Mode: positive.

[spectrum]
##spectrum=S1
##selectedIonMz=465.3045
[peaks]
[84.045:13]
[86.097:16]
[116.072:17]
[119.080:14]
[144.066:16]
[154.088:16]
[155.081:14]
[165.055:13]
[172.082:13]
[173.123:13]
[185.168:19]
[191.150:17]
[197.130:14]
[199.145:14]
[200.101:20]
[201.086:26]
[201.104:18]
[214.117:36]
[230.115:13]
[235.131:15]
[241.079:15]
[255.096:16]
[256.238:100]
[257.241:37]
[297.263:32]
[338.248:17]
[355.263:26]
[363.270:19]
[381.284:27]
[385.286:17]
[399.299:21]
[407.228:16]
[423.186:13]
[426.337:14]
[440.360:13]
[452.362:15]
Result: Fragments with one fitting formula: 154.088 C8H12NO2+, 116.072 C5H10NO2+, 86.097 C5H12N+, 84.045 C4H6NO+. Often a marker: 86.097 (leucine or isoleucine immonium); isomers are possible. No formula scored well. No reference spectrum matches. RT = 274 s

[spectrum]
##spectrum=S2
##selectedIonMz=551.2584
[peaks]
[95.060:6] C5H7N2+
[129.104:5] C6H13N2O+
[136.071:6] C3H10N3O3+
[140.114:5]
[143.847:6]
[147.075:11]
[170.101:5]
[170.137:6]
[185.071:11] C11H9N2O+
[195.061:5]
[199.106:6]
[213.065:5] C12H9N2O2+
[224.079:8] C8H10N5O3+
[229.150:5]
[243.993:5]
[244.127:17]
[253.131:8]
[275.106:5]
[280.143:100]
[281.147:22]
[282.143:9]
[284.270:7]
[287.113:5]
[296.105:10]
[297.107:7]
[308.140:24]
[309.135:14]
[321.166:5]
[324.094:6] C12H14N5O6+
[380.144:5]
[386.664:5]
[395.283:5]
[398.252:5] C22H32N5O2+
[412.201:5]
[482.325:6]
[544.705:6]
Result: Likely formula C28H34N6O6 ([M+H]+, ion C28H35N6O6+). Class: Carboxylic acids and derivatives. This scan alone may not settle the call. RT = 311 s

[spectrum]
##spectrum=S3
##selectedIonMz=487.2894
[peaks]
[84.082:12] C5H10N+
[112.111:10] C7H14N+
[116.070:15] C5H10NO2+
[127.087:16] C6H11N2O+
[129.100:11] C6H13N2O+
[132.081:55] C9H10N+
[133.084:9]
[136.073:9]
[155.079:13]
[183.145:16]
[188.142:69] C13H18N+
[196.101:8]
[215.138:100] C10H19N2O3+
[216.138:11]
[217.170:9] C14H21N2+
[226.116:10]
[228.136:9] C10H18N3O3+
[228.209:10] C12H26N3O+
[229.133:41] C14H17N2O+
[230.116:28]
[230.139:14] C11H20NO4+
[244.127:14] C10H18N3O4+
[245.165:56] C15H21N2O+
[246.165:21]
[250.088:8] C16H12NO2+
[254.155:8] C17H20NO+
[257.127:14]
[259.121:17]
[263.142:11]
[272.161:8] C12H22N3O4+
[273.158:45]
[325.207:8]
[326.187:9] C19H24N3O2+
[356.176:18] C23H22N3O+
[374.208:50]
[384.164:9]
Result: Likely formula C26H38N4O5 ([M+H]+, ion C26H39N4O5+). This scan alone may not settle the call. RT = 253 s

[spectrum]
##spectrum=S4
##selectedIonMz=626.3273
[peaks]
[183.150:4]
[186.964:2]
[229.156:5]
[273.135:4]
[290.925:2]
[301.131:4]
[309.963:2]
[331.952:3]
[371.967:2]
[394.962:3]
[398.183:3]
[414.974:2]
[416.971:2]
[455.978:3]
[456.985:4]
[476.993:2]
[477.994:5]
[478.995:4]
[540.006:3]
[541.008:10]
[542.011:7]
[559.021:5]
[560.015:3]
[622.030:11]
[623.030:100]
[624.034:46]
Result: Best ion formula, uncertain: C31H44N7O7+. Some main peaks are unassigned, so the spectrum may be mixed. RT = 302 s

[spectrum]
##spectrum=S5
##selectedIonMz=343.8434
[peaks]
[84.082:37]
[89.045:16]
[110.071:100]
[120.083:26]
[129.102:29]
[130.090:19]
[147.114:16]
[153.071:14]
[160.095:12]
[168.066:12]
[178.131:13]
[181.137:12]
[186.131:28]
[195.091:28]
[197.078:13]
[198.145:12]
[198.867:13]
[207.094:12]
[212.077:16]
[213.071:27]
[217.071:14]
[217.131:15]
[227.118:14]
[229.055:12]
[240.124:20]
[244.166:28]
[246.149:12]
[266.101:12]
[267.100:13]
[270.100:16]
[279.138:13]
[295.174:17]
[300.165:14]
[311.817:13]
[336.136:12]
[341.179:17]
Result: Precursor loses CH4O to 311.817. Fragments with one fitting formula: 84.082 C5H10N+. Often a marker: 84.082 (lysine or pipecolate immonium); isomers are possible. No formula scored well. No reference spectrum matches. RT = 252 s

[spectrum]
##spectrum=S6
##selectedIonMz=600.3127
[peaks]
[100.028:5]
[116.070:18] C5H10NO2+
[160.053:9]
[169.132:5]
[179.055:10]
[180.039:10]
[183.148:39] C10H19N2O+
[184.154:16]
[187.082:6] C6H11N4O3+
[199.113:6] C14H15O+
[211.143:44] C11H19N2O2+
[212.145:15]
[213.091:8] C14H13O2+
[217.128:6]
[229.153:21] C11H21N2O3+
[245.139:99]
[246.140:12]
[247.117:100]
[248.120:16]
[252.134:9] C12H18N3O3+
[261.138:6]
[263.142:7]
[273.134:14]
[275.113:38]
[276.117:13]
[296.149:6]
[303.110:5]
[325.202:6]
[326.206:14]
[327.204:11]
[361.196:5]
[370.189:8]
[372.167:8]
[376.218:5] C15H30N5O6+
[459.249:5]
[485.249:6]
Result: Best ion formula, uncertain: C29H42N7O7+. RT = 263 s

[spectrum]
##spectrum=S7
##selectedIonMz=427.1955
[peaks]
[84.084:7]
[100.973:5]
[102.056:4] C4H8NO2+
[110.084:4]
[114.101:5] C5H12N3+
[151.078:4]
[167.012:4]
[167.060:15] C11H7N2+
[185.070:22] C11H9N2O+
[195.055:8] C12H7N2O+
[203.143:4] C14H19O+
[209.130:5] C11H17N2O2+
[212.079:19]
[213.066:21] C12H9N2O2+
[213.116:5]
[214.068:7]
[224.089:4]
[227.059:4]
[249.109:4]
[252.078:4]
[261.163:5] C20H21+
[262.134:8] C17H16N3+
[263.130:7]
[267.859:4]
[268.116:5] C13H18NO5+
[277.207:4]
[280.143:100] C17H18N3O+
[281.148:26]
[286.178:4]
[307.950:5]
[308.138:5] C18H18N3O2+
[326.140:4] C19H20NO4+
[364.147:4]
[366.682:4]
[403.162:4]
[416.283:5]
Result: Likely formula C22H26N4O5 ([M+H]+, ion C22H27N4O5+). Class: Carboxylic acids and derivatives. RT = 324 s.
Chance of each structure for C22H26N4O5 [M+H]+: CC(C)CC(NC(=O)c1cc2c(cn1)[nH]c1ccccc12)C(=O)NC(C(=O)O)C(C)O: 0.30; CCC(C)C(NC(=O)c1cc2c(cn1)[nH]c1ccccc12)C(=O)NC(C(=O)O)C(C)O: 0.29; none of these: 0.41

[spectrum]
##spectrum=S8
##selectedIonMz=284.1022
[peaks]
[83.044:2]
[92.049:2]
[112.089:2]
[124.936:2]
[130.064:2]
[140.051:13] C10H6N+
[141.051:3]
[144.084:2]
[160.032:2]
[164.891:2]
[166.058:2]
[167.060:100] C11H7N2+
[168.062:12]
[181.075:5] C12H9N2+
[185.071:89] C11H9N2O+ (C4H5NO2 lost)
[186.073:16]
[187.080:4]
[194.061:2]
[195.054:17] C12H7N2O+ (C3H7NO2 lost)
[196.055:3]
[207.094:2]
[213.065:19] C12H9N2O2+ (C3H5NO lost)
[214.064:3]
[219.070:2]
[220.087:2]
[222.114:3]
[238.096:19] C14H12N3O+ (CH2O2 lost)
[239.099:6]
Result: Tentatively 2-(9H-pyrido[3,4-b]indole-3-carbonylamino)propanoic acid, CC(NC(=O)c1cc2c(cn1)[nH]c1ccccc12)C(=O)O (C15H13N3O3, [M+H]+). Class: Indoles and derivatives. RT = 297 s.
Chance of each structure for C15H13N3O3 [M+H]+: 2-(9H-pyrido[3,4-b]indole-3-carbonylamino)propanoic acid, CC(NC(=O)c1cc2c(cn1)[nH]c1ccccc12)C(=O)O: 0.51; CC(NC(=O)c1nccc2c1[nH]c1ccccc12)C(=O)O (in silico): 0.08; none of these: 0.41

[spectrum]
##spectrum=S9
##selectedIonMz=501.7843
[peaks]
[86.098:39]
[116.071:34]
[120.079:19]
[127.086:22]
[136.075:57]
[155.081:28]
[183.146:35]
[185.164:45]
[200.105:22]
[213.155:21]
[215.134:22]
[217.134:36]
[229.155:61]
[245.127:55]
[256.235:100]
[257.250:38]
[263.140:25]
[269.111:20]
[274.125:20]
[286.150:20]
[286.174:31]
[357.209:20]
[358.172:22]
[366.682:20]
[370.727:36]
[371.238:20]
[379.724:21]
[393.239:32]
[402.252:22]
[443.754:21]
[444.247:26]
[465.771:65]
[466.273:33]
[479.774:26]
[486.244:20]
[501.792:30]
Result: Fragments with one fitting formula: 116.071 C5H10NO2+, 86.098 C5H12N+. Often a marker: 86.098 (leucine or isoleucine immonium); isomers are possible. No formula scored well. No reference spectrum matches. RT = 259 s

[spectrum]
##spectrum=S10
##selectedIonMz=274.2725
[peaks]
[88.075:4] C4H10NO+
[102.091:2] C5H12NO+
[106.089:8]
[107.080:2]
[107.107:3]
[110.073:10]
[121.069:2]
[124.088:3]
[131.079:2]
[141.067:2]
[144.044:3]
[151.073:2]
[160.833:2]
[161.130:2]
[165.083:2]
[166.047:2]
[170.955:3]
[176.039:2]
[184.923:2]
[196.032:2]
[204.124:2]
[213.081:3]
[220.039:2]
[229.118:2]
[230.246:5] C14H32NO+ (C2H4O lost)
[231.259:2]
[232.252:2]
[240.244:2]
[243.063:2]
[248.071:2]
[249.062:2]
[256.263:30] C16H34NO+ (H2O lost)
[257.270:7]
[272.082:2]
[272.298:2]
[274.274:100] C16H36NO2+ (precursor)
Result: Best ion formula, uncertain: C16H36NO2+. RT = 319 s.
Chance of each structure for C16H32O2 [M+NH4]+: Palmitic acid, CCCCCCCCCCCCCCCC(=O)O: 0.25; none of these: 0.75

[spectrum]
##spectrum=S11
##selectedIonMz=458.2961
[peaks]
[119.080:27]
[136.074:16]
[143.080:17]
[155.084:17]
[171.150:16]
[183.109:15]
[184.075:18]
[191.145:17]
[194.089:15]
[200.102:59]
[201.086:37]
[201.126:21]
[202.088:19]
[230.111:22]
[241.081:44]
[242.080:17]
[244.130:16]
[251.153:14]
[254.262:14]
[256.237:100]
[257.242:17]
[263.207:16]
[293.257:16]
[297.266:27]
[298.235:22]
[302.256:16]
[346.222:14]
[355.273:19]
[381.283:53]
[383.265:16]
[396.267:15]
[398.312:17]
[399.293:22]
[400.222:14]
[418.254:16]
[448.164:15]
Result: Precursor loses C2H5NO2 to 383.265. No formula scored well. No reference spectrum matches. RT = 266 s

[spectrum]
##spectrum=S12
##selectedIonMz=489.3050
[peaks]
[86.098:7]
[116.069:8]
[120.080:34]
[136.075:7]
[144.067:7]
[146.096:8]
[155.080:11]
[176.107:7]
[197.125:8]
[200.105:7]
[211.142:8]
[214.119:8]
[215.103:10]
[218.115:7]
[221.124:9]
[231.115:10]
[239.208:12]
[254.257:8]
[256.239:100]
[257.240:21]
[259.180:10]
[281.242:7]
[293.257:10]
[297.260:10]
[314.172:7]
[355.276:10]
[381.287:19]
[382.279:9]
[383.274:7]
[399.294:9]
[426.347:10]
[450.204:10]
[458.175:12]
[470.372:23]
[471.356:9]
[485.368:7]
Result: Fragments with one fitting formula: 116.069 C5H10NO2+, 86.098 C5H12N+. No formula scored well. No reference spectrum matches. RT = 288 s

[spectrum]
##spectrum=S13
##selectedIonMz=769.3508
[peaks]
[116.073:2]
[129.100:5]
[183.148:3]
[211.144:4]
[213.081:3] C4H13N4O6+
[217.107:3]
[227.102:2]
[229.154:8]
[230.154:4]
[233.125:3]
[241.194:3]
[244.127:4]
[245.126:4]
[263.137:7]
[312.189:4]
[312.220:3]
[315.166:3]
[326.211:4]
[341.186:3]
[360.190:16]
[374.194:3]
[413.192:3]
[461.271:3]
[473.275:7]
[489.199:3]
[509.223:3]
[510.251:3]
[527.287:4]
[626.287:3]
[654.283:3]
[666.273:3]
[672.295:8]
[673.291:4]
[698.378:3]
[767.391:2]
[769.352:100] C39H50N6NaO9+ (precursor)
Result: Likely formula C39H50N6O9 ([M+Na]+, ion C39H50N6NaO9+). Class: Polypeptides. Another ion of the same compound would help confirm this. RT = 257 s

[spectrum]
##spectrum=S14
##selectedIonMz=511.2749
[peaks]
[110.073:20]
[116.070:55] C5H10NO2+
[136.075:18] C8H10NO+
[147.084:14]
[157.099:24] C7H13N2O2+
[158.082:14] C7H12NO3+
[166.091:18]
[183.149:33] C10H19N2O+
[187.111:20] C13H15O+
[190.122:15] C12H16NO+
[213.129:23] C15H17O+
[214.086:14] C13H12NO2+
[217.136:14] C13H17N2O+
[223.150:17] C17H19+
[227.100:19]
[229.151:67]
[239.136:14] C7H19N4O5+
[245.121:14]
[253.183:16]
[254.153:18]
[255.126:23]
[282.143:44]
[283.128:100]
[284.120:22]
[293.132:15] C11H21N2O7+
[294.075:14] C12H12N3O6+
[296.110:18]
[379.710:14]
[396.228:18] C23H30N3O3+
[415.180:18] C17H27N4O8+ (C7H12 lost)
[419.187:15]
[441.215:23] C23H29N4O5+ (CH10O3 lost)
[441.714:27]
[442.215:19] C20H32N3O8+ (C4H7N lost)
[458.209:16]
[459.193:16]
Result: Best ion formula, uncertain: C24H39N4O8+. This scan alone may not settle the call. RT = 252 s

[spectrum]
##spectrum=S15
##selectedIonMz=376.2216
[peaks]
[97.080:8]
[105.072:8]
[106.065:29] C7H8N+
[116.091:7]
[117.063:5]
[118.065:26] C8H8N+
[120.077:7] C3H10N3O2+
[132.080:5] C9H10N+
[145.101:6] C11H13+
[156.079:5] C11H10N+
[158.091:6] C6H12N3O2+
[174.127:100] C12H16N+
[175.131:17]
[177.082:5]
[181.106:6]
[183.147:9]
[186.130:5]
[197.119:6]
[198.098:5]
[217.135:26] C13H17N2O+
[218.132:5]
[223.141:5]
[231.148:22] C14H19N2O+
[233.142:6]
[235.169:5] C15H23O2+
[259.143:6] C15H19N2O2+
[260.153:6]
[263.138:46] C14H19N2O3+
[264.141:5]
[275.147:5]
[281.129:5] C17H17N2O2+ (C3H13NO2 lost)
[290.136:13] C16H20NO4+ (C4H10N2 lost)
[334.187:5]
[336.210:5]
[353.174:5]
[376.222:7] C20H30N3O4+ (precursor)
Result: Best ion formula, uncertain: C20H30N3O4+. Class: Carboxylic acids and derivatives. This scan alone may not settle the call. RT = 255 s

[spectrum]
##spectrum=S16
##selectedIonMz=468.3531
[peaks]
[115.087:57] C5H11N2O+
[120.080:10] C8H10N+
[127.087:16] C6H11N2O+
[156.175:100] C10H22N+
[157.177:10]
[169.132:16]
[172.108:38] C7H14N3O2+
[181.160:24] C12H21O+
[182.161:10]
[196.141:9] C5H18N5O3+
[198.184:9] C12H24NO+
[214.117:20] C9H16N3O3+
[226.157:11]
[238.176:12] C9H24N3O4+
[252.233:18] C16H30NO+
[253.158:9] C18H21O+
[254.258:9] C15H32N3+
[255.203:10]
[255.243:25] C15H31N2O+
[256.239:42] C14H30N3O+
[257.239:10]
[270.258:10]
[272.237:8]
[280.227:10] C17H30NO2+
[284.267:57] C16H34N3O+
[285.194:14] C13H25N4O3+
[285.270:16]
[297.251:37] C17H33N2O2+
[298.250:8]
[354.272:11] C19H36N3O3+
[369.286:14] C19H37N4O3+ (C5H9NO lost)
[381.289:9]
[431.767:10]
[451.327:28] C24H43N4O4+ (NH3 lost)
[452.324:14] C23H42N5O4+ (CH4 lost)
[468.353:31] C24H46N5O4+ (precursor)
Result: Best ion formula, uncertain: C24H46N5O4+. RT = 303 s

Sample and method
Source given for the study: environmental samples
Mass spectrometer: maXis
Preparation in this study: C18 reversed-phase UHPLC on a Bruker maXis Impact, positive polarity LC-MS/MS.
Material: bacterial isolate
Setting: cave
Data set: Cave Bacteria Metabolic Profiling
